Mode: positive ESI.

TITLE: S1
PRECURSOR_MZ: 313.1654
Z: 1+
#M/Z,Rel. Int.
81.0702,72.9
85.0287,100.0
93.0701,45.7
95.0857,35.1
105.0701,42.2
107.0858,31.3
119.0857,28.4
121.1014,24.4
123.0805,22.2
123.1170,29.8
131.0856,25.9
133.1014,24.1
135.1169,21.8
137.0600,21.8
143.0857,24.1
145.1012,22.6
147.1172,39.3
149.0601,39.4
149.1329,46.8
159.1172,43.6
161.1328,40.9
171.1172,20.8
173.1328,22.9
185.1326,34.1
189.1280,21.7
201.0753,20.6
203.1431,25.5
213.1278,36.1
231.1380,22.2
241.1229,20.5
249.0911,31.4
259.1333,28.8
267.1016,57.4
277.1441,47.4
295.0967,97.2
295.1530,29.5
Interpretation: C16H25O6+; most likely C16H24O6 as [M+H]+. No structure assigned. Confidence 0.74. Observed at 2.9 min.
Assigned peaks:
81.0702 C6H9+
85.0287 C4H5O2+
93.0701 C7H9+
95.0857 C7H11+
105.0701 C8H9+
107.0858 C8H11+
119.0857 C9H11+ (C7H14O6 lost)
121.1014 C9H13+ (C7H12O6 lost)
123.0805 C8H11O+ (C8H14O5 lost)
123.1170 C9H15+ (C7H10O6 lost)
131.0856 C10H11+ (C6H14O6 lost)
133.1014 C10H13+ (C6H12O6 lost)
135.1169 C10H15+ (C6H10O6 lost)
137.0600 C8H9O2+ (C8H16O4 lost)
143.0857 C11H11+ (C5H14O6 lost)
145.1012 C11H13+ (C5H12O6 lost)
147.1172 C11H15+ (C5H10O6 lost)
149.0601 C9H9O2+ (C7H16O4 lost)
149.1329 C11H17+ (C5H8O6 lost)
159.1172 C12H15+ (C4H10O6 lost)
161.1328 C12H17+ (C4H8O6 lost)
171.1172 C13H15+ (C3H10O6 lost)
173.1328 C13H17+ (C3H8O6 lost)
185.1326 C14H17+ (C2H8O6 lost)
189.1280 C13H17O+ (C3H8O5 lost)
201.0753 C9H13O5+ (C7H12O lost)
203.1431 C14H19O+ (C2H6O5 lost)
213.1278 C15H17O+ (CH8O5 lost)
231.1380 C15H19O2+ (CH6O4 lost)
241.1229 C16H17O2+ (H8O4 lost)
259.1333 C16H19O3+ (3 H2O lost)
277.1441 C16H21O4+ (2 H2O lost)
295.1530 C16H23O5+ (H2O lost)

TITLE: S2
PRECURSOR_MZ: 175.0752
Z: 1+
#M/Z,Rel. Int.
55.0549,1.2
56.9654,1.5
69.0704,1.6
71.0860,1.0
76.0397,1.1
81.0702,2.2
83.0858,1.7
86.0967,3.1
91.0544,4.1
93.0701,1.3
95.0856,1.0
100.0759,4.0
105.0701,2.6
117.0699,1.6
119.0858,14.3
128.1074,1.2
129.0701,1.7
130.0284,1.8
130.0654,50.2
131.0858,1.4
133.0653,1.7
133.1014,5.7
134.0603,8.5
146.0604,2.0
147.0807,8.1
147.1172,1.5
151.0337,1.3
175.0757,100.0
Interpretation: Tentative composition C11H11O2+. Observed at 2.9 min.

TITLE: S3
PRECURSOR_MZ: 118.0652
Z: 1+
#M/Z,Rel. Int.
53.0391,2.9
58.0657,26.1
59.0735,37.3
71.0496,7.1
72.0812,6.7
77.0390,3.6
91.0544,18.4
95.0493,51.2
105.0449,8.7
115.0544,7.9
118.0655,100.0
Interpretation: Composition C8H8N+; not identified further. Observed at 2.8 min.

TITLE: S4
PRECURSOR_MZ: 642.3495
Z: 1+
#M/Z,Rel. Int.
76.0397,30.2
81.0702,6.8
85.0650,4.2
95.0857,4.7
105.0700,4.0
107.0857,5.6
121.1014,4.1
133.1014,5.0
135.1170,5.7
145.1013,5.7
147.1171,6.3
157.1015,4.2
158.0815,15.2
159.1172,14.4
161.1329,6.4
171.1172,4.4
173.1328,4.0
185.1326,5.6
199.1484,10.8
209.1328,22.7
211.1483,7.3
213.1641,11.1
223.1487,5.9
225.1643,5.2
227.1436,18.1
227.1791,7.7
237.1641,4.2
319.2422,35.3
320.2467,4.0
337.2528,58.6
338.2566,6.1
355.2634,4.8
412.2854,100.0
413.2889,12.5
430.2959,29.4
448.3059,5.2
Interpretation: [M+H]+ of C32H51NO12; a weak lead is CC(CCC(=O)NCC(=O)O)C1CCC2C3C(O)CC4CC(OC5OC(C(=O)O)C(O)C(O)C5O)CCC4(C)C3CC(O)C12C or something close to it. Confidence 0.52. Observed at 3.0 min.
Candidates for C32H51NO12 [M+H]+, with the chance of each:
CC(CCC(=O)NCC(=O)O)C1CCC2C3C(O)CC4CC(OC5OC(C(=O)O)C(O)C(O)C5O)CCC4(C)C3CC(O)C12C: 0.13
CC(CCC(=O)NCC(=O)O)C1CCC2C3CCC4CC(OC5OC(C(=O)O)C(O)C(O)C5O)CC(O)C4(C)C3CC(O)C12C: 0.04
CC(CCC(=O)NCC(=O)O)C1CCC2C3C(O)CC4CC(O)CCC4(C)C3CC(OC3OC(C(=O)O)C(O)C(O)C3O)C12C (in silico): 0.03
something else: 0.80
Assigned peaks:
76.0397 C2H6NO2+
81.0702 C6H9+
85.0650 C5H9O+
95.0857 C7H11+
107.0857 C8H11+
121.1014 C9H13+
133.1014 C10H13+
135.1170 C10H15+
145.1013 C11H13+
147.1171 C11H15+
157.1015 C12H13+
158.0815 C7H12NO3+
159.1172 C12H15+
161.1329 C12H17+
171.1172 C13H15+
185.1326 C14H17+
199.1484 C15H19+
209.1328 C16H17+
211.1483 C16H19+
213.1641 C16H21+
223.1487 C17H19+
225.1643 C17H21+
227.1436 C16H19O+
227.1791 C17H23+
237.1641 C18H21+
319.2422 C24H31+
337.2528 C24H33O+
355.2634 C24H35O2+
412.2854 C26H38NO3+
430.2959 C26H40NO4+
448.3059 C26H42NO5+ (C6H10O7 lost)

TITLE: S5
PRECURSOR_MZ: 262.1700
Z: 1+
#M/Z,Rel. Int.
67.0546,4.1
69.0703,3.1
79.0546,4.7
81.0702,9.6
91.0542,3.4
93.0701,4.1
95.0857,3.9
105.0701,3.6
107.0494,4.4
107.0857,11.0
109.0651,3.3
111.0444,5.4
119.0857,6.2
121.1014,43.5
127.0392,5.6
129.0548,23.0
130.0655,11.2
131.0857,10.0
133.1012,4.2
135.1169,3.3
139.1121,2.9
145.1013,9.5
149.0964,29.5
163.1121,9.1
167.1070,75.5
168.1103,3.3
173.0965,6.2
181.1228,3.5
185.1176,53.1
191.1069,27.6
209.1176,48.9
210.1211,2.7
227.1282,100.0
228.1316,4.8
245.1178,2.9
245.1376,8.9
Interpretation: Fragments with one fitting formula: 81.0702 C6H9+. Observed at 2.9 min.

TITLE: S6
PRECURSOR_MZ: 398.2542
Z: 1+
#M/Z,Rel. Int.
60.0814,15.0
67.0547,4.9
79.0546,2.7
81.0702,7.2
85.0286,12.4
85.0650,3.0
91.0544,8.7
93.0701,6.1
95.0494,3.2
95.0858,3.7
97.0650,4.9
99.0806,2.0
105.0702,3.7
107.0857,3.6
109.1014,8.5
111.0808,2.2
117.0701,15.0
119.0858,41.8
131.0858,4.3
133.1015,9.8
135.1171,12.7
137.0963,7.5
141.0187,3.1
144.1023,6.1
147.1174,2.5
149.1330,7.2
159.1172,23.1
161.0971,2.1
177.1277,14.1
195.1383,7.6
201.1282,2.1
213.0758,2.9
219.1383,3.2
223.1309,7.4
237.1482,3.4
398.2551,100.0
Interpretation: C21H36NO6+; most likely C21H35NO6 as [M+H]+. No structure assigned. Confidence 0.76. Observed at 2.9 min.
Assigned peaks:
60.0814 C3H10N+
67.0547 C5H7+
79.0546 C6H7+
81.0702 C6H9+
85.0286 C4H5O2+
85.0650 C5H9O+
91.0544 C7H7+
93.0701 C7H9+
95.0494 C6H7O+
95.0858 C7H11+
97.0650 C6H9O+
99.0806 C6H11O+
105.0702 C8H9+
107.0857 C8H11+
109.1014 C8H13+
111.0808 C7H11O+
117.0701 C9H9+
119.0858 C9H11+
131.0858 C10H11+
133.1015 C10H13+
135.1171 C10H15+
137.0963 C9H13O+
141.0187 C6H5O4+
144.1023 C7H14NO2+
147.1174 C11H15+
149.1330 C11H17+
159.1172 C12H15+
161.0971 C11H13O+
177.1277 C12H17O+
195.1383 C12H19O2+
201.1282 C14H17O+ (C7H19NO5 lost)
213.0758 C10H13O5+ (C11H23NO lost)
219.1383 C14H19O2+ (C7H17NO4 lost)
237.1482 C14H21O3+ (C7H15NO3 lost)
398.2551 C21H36NO6+ precursor

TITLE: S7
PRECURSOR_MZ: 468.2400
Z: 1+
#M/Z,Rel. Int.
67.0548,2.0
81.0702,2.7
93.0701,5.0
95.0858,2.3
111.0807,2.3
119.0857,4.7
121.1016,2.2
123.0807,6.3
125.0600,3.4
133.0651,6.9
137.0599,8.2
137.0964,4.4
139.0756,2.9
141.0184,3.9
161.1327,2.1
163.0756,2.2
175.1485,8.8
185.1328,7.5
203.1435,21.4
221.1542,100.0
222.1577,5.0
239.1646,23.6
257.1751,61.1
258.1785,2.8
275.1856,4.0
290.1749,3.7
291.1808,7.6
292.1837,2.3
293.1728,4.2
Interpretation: Formula candidates: C27H34NO6+, score 0.20. Fragments with one fitting formula: 123.0807 C8H11O+, 93.0701 C7H9+. Observed at 2.9 min.

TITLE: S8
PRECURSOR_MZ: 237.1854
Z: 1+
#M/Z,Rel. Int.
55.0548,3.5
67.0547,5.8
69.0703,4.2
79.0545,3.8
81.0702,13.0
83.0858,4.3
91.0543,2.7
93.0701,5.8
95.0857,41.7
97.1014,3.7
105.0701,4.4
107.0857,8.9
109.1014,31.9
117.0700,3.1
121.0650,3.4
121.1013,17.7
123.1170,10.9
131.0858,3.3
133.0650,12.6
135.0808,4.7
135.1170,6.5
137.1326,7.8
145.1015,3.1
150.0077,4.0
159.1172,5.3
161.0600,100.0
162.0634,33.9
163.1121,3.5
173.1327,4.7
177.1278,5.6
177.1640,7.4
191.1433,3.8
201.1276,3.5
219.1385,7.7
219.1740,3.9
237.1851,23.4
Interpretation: Composition C15H25O2+; not identified further. Some main peaks are unassigned, so the spectrum may be mixed. Observed at 2.8 min.

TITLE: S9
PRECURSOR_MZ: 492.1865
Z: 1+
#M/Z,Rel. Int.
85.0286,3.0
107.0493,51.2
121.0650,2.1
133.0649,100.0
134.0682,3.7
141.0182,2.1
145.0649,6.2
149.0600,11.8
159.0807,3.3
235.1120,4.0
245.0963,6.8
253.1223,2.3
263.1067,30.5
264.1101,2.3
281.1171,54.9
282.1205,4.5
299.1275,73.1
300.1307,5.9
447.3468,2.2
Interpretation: [M+NH4]+ of C24H26O10; a weak lead is Enterolactone 3''-glucuronide, O=C1OCC(Cc2cccc(OC3OC(C(=O)O)C(O)C(O)C3O)c2)C1Cc1cccc(O)c1 or something close to it. Confidence 0.52. Observed at 2.9 min.
Candidates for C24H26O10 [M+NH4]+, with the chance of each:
Enterolactone 3''-glucuronide, O=C1OCC(Cc2cccc(OC3OC(C(=O)O)C(O)C(O)C3O)c2)C1Cc1cccc(O)c1: 0.26
Enterolactone 3'-glucuronide, O=C1OCC(Cc2cccc(O)c2)C1Cc1cccc(OC2OC(C(=O)O)C(O)C(O)C2O)c1: 0.24
something else: 0.50
Assigned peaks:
107.0493 C7H7O+
133.0649 C9H9O+
145.0649 C10H9O+
149.0600 C9H9O2+
245.0963 C18H13O+
263.1067 C18H15O2+
281.1171 C18H17O3+
299.1275 C18H19O4+ (C6H11NO6 lost)

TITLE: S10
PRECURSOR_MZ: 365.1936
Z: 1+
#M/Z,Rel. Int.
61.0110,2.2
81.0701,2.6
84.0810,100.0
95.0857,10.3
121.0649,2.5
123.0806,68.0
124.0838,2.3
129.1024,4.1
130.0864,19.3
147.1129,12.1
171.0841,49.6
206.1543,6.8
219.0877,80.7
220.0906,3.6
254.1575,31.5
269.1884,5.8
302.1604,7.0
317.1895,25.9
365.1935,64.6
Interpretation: C16H33N2O3S2+; most likely C16H32N2O3S2 as [M+H]+. No structure assigned. Confidence 0.78. Observed at 3.0 min.
Candidates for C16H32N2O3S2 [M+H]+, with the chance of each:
CSCCC(CCCCC(=O)NCCCCC(N)C(=O)O)SC (in silico): 0.18
something else: 0.82
Assigned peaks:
84.0810 C5H10N+
95.0857 C7H11+
123.0806 C8H11O+
129.1024 C6H13N2O+
130.0864 C6H12NO2+
147.1129 C6H15N2O2+
171.0841 C9H15OS+ (C7H18N2O2S lost)
206.1543 C13H20NO+ (C3H13NO2S2 lost)
219.0877 C10H19OS2+ (C6H14N2O2 lost)
254.1575 C14H24NOS+ (C2H9NO2S lost)
302.1604 C15H28NOS2+ (CH5NO2 lost)
317.1895 C15H29N2O3S+ (CH4S lost)
365.1935 C16H33N2O3S2+ precursor

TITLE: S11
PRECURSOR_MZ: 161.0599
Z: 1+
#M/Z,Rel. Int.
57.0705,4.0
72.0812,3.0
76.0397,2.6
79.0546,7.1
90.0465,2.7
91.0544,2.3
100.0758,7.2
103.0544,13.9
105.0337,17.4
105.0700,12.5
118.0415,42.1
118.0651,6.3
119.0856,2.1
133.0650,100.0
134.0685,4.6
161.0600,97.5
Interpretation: C10H9O2+; most likely C10H10O3 as [M+H-H2O]+. No structure assigned. Confidence 0.80. Observed at 2.8 min.
Candidates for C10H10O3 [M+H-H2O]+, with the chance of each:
3-Methoxycinnamic acid, COc1cccc(C=CC(=O)O)c1: 0.10
something else: 0.90
Assigned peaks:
79.0546 C6H7+ (C4H2O2 lost)
103.0544 C8H7+ (C2H2O2 lost)
105.0337 C7H5O+ (C3H4O lost)
105.0700 C8H9+ (C2O2 lost)
118.0415 C8H6O+•
133.0650 C9H9O+ (CO lost)
161.0600 C10H9O2+ precursor

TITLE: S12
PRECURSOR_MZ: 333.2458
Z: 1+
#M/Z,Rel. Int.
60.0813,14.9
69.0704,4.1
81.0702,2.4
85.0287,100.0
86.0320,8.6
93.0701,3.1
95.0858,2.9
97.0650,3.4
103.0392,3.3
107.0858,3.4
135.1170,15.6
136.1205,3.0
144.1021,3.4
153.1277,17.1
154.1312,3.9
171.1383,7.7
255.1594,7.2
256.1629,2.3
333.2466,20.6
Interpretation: Fragments with one fitting formula: 171.1383 C10H19O2+, 85.0287 C4H5O2+, 60.0813 C3H10N+. Often a marker: 85.0287 (the acylcarnitine marker); isomers are possible. Observed at 2.9 min.

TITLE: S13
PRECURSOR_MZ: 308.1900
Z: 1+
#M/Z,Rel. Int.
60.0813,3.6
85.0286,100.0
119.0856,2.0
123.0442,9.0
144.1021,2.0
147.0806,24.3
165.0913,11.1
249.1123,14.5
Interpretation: Formula candidates: C14H30NO4S+, score 0.47. Fragments with one fitting formula: 85.0286 C4H5O2+. Often a marker: 85.0286 (the acylcarnitine marker); isomers are possible. Observed at 3.0 min.

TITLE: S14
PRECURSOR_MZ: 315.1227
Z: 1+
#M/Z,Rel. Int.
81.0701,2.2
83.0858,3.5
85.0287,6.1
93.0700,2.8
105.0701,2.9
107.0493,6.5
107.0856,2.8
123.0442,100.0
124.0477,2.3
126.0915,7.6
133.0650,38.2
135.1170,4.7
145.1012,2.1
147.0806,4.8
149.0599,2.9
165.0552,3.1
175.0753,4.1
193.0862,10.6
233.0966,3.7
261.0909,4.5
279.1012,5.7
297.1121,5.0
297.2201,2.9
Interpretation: Tentative composition C18H19O5+. Confidence 0.83. Observed at 2.8 min.
Assigned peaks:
85.0287 C4H5O2+
107.0493 C7H7O+
123.0442 C7H7O2+ (C11H12O3 lost)
133.0650 C9H9O+ (C9H10O4 lost)
135.1170 C10H15+ (C8H4O5 lost)
147.0806 C10H11O+ (C8H8O4 lost)
175.0753 C11H11O2+ (C7H8O3 lost)
193.0862 C11H13O3+ (C7H6O2 lost)
261.0909 C18H13O2+ (3 H2O lost)
279.1012 C18H15O3+ (2 H2O lost)
297.1121 C18H17O4+ (H2O lost)

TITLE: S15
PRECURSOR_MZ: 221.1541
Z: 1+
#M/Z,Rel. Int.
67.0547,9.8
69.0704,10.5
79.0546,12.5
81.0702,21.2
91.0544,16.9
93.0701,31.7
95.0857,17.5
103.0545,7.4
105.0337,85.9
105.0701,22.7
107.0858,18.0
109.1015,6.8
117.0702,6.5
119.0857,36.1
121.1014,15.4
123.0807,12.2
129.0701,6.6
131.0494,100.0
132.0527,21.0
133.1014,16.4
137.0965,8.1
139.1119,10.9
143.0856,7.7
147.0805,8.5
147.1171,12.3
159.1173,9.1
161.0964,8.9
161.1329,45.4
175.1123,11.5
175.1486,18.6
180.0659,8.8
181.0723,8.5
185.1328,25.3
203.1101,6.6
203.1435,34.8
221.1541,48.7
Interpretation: Composition C14H21O2+; not identified further. Confidence 1.00. Observed at 2.9 min.
Assigned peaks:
67.0547 C5H7+ (C9H14O2 lost)
69.0704 C5H9+ (C9H12O2 lost)
79.0546 C6H7+ (C8H14O2 lost)
81.0702 C6H9+ (C8H12O2 lost)
91.0544 C7H7+ (C7H14O2 lost)
93.0701 C7H9+ (C7H12O2 lost)
95.0857 C7H11+ (C7H10O2 lost)
103.0545 C8H7+ (C6H14O2 lost)
105.0337 C7H5O+ (C7H16O lost)
105.0701 C8H9+ (C6H12O2 lost)
107.0858 C8H11+ (C6H10O2 lost)
109.1015 C8H13+ (C6H8O2 lost)
117.0702 C9H9+ (C5H12O2 lost)
119.0857 C9H11+ (C5H10O2 lost)
121.1014 C9H13+ (C5H8O2 lost)
123.0807 C8H11O+ (C6H10O lost)
133.1014 C10H13+ (C4H8O2 lost)
137.0965 C9H13O+ (C5H8O lost)
139.1119 C9H15O+ (C5H6O lost)
143.0856 C11H11+ (C3H10O2 lost)
147.0805 C10H11O+ (C4H10O lost)
147.1171 C11H15+ (C3H6O2 lost)
159.1173 C12H15+ (C2H6O2 lost)
161.0964 C11H13O+ (C3H8O lost)
161.1329 C12H17+ (C2H4O2 lost)
175.1123 C12H15O+ (C2H6O lost)
175.1486 C13H19+ (CH2O2 lost)
185.1328 C14H17+ (2 H2O lost)
203.1435 C14H19O+ (H2O lost)
221.1541 C14H21O2+ precursor

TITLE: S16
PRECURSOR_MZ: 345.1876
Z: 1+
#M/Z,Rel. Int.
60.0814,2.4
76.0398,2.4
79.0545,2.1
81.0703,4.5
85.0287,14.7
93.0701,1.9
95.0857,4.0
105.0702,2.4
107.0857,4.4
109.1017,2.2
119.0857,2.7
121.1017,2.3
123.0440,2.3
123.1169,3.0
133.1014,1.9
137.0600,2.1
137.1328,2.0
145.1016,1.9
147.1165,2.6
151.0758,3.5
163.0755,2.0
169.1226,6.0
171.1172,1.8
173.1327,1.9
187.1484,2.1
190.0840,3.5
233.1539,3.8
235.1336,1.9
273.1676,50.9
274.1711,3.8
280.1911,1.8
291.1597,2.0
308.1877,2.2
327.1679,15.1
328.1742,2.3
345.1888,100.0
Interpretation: Tentative composition C15H30NaO7+. This ion alone may not settle the call. Confidence 0.57. Observed at 2.9 min.
Assigned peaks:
79.0545 C6H7+
81.0703 C6H9+
85.0287 C4H5O2+
95.0857 C7H11+
105.0702 C8H9+
107.0857 C8H11+
109.1017 C8H13+
119.0857 C9H11+
121.1017 C9H13+
123.0440 C7H7O2+
123.1169 C9H15+
137.0600 C8H9O2+
147.1165 C11H15+ (C4H15NaO7 lost)
151.0758 C9H11O2+ (C6H19NaO5 lost)
169.1226 C10H17O2+ (C5H13NaO5 lost)
187.1484 C14H19+ (CH11NaO7 lost)
273.1676 C12H26NaO5+ (C3H4O2 lost)
345.1888 C15H30NaO7+ precursor

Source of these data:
Sample origin: Homo sapiens
Acquired on: Q Exactive
Material: urine
Extract: methanol
Clinical group: healthy
Method: C18 positive ESI, Q Exactive
Study: Amerindians UrbanizationGradient
Repository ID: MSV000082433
